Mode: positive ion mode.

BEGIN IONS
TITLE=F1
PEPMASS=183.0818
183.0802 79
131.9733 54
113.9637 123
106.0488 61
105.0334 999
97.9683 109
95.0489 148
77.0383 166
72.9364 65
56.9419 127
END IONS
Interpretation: Tentatively Benzophenone, O=C(c1ccccc1)c1ccccc1 (C13H10O, [M+H]+). Class: Benzene and substituted derivatives. (p = 0.57). It comes off at 6.8 min.
Ranked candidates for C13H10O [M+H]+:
0.57 Benzophenone, O=C(c1ccccc1)c1ccccc1
0.03 cyclohexa-1,3,4-trien-1-yl(phenyl)methanone, O=C(C1=CC=C=CC1)c1ccccc1
0.40 something else
Peak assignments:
77.0383: C6H5+
95.0489: C6H7O+ (loss of C7H4)
105.0334: C7H5O+ (loss of C6H6)
183.0802: precursor

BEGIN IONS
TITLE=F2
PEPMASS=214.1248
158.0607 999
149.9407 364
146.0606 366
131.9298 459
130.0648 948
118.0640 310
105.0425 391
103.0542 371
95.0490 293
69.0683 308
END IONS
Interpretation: Ion formula probably C14H16NO+. The call may need more than this one scan. (p = 0.76). It comes off at 6.9 min.
Peak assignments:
95.0490: C6H7O+
103.0542: C8H7+
118.0640: C8H8N+ (loss of C6H8O)
130.0648: C9H8N+ (loss of C5H8O)
146.0606: C9H8NO+ (loss of C5H8)
158.0607: C10H8NO+ (loss of C4H8)

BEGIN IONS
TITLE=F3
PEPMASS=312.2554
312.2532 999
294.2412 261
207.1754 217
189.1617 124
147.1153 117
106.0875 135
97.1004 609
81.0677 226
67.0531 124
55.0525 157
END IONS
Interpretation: Ion formula probably C18H34NO3+. (p = 0.83). It comes off at 6.9 min.
Peak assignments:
67.0531: C5H7+
97.1004: C7H13+
207.1754: C14H23O+
294.2412: C18H32NO2+ (loss of H2O)
312.2532: precursor

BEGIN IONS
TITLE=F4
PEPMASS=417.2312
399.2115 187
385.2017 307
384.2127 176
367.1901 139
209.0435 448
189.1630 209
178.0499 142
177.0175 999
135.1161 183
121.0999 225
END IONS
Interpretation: Likely formula C24H32O6 ([M+H]+, ion C24H33O6+). (p = 0.76). It comes off at 7.0 min.
Ranked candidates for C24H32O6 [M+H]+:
0.26 Stachartin G, COC1OC(=O)c2c1cc(O)c1c2OC2(C1)C(C)CCC1C(C)(C)C(O)CCC12C
0.74 something else
Peak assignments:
121.0999: C9H13+
135.1161: C10H15+
177.0175: C9H5O4+
189.1630: C14H21+
209.0435: C10H9O5+
367.1901: C23H27O4+ (loss of CH6O2)
385.2017: C23H29O5+ (loss of CH4O)

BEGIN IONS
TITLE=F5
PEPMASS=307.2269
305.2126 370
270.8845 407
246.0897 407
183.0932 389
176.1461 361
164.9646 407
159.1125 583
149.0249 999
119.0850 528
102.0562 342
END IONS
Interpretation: The ion is C17H32NaO3+. Another ion of the same compound would help confirm this. Much of the strong signal is not assigned to this ion. It comes off at 7.0 min.

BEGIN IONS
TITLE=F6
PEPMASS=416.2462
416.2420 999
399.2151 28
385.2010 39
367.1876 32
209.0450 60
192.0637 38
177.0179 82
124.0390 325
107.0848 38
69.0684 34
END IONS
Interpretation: Likely formula C24H33NO5 ([M+H]+, ion C24H34NO5+). (p = 0.83). It comes off at 7.1 min.
Peak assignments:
107.0848: C8H11+
124.0390: C6H6NO2+
177.0179: C9H5O4+
209.0450: C10H9O5+
367.1876: C23H27O4+ (loss of CH7NO)
385.2010: C23H29O5+ (loss of CH5N)
399.2151: C24H31O5+ (loss of NH3)
416.2420: precursor

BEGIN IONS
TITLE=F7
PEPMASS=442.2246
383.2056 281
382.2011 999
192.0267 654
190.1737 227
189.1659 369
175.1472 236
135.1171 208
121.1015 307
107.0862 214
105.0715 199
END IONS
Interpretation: Ion formula probably C25H32NO6+. It comes off at 7.1 min.

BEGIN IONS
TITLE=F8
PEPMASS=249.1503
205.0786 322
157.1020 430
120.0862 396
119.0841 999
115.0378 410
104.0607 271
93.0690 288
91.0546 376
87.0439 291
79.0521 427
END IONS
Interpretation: The ion is C15H21O3+. This scan alone may not settle the call. It comes off at 7.1 min.

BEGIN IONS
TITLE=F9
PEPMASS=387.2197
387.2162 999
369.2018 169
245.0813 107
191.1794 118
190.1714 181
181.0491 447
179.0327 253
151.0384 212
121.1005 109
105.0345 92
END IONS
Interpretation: Likely formula C23H30O5 ([M+H]+, ion C23H31O5+). It comes off at 7.1 min.

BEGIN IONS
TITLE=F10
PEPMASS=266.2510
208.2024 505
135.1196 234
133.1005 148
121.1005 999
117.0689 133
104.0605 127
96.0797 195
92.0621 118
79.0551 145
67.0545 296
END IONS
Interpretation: Ion formula probably C17H32NO+. (p = 0.70). It comes off at 7.1 min.
Peak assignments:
67.0545: C5H7+
79.0551: C6H7+
92.0621: C7H8+•
96.0797: C6H10N+
117.0689: C9H9+
121.1005: C9H13+
133.1005: C10H13+

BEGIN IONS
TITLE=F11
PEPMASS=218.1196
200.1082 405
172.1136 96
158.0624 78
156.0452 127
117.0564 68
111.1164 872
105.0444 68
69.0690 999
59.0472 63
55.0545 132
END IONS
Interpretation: Likely formula C13H15NO2 ([M+H]+, ion C13H16NO2+). It comes off at 7.2 min.

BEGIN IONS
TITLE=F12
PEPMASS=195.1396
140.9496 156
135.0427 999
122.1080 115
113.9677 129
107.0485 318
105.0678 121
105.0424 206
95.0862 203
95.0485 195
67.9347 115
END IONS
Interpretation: The ion is C12H19O2+. Much of the strong signal is not assigned to this ion. It comes off at 7.2 min.

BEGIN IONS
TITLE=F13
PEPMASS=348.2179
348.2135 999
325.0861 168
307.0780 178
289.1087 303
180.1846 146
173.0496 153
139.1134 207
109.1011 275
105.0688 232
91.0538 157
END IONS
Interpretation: The ion is C18H31NNaO4+. Another ion of the same compound would help confirm this. It comes off at 7.2 min.

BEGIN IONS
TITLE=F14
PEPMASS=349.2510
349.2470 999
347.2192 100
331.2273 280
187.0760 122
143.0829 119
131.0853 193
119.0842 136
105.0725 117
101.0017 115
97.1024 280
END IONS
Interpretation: Low-mass fragments fit 131.0853 C10H11+. It comes off at 7.3 min.

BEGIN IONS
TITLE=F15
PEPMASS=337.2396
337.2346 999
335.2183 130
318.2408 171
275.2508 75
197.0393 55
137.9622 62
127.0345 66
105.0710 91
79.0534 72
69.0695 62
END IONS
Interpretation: Ion formula probably C20H33O4+. It comes off at 7.4 min.

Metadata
Organism: Stachybotrys
Mass spectrometer: Xevo G2 Q-Tof
Data set: Stachybotrys at
Keywords: spirolactans
Accession: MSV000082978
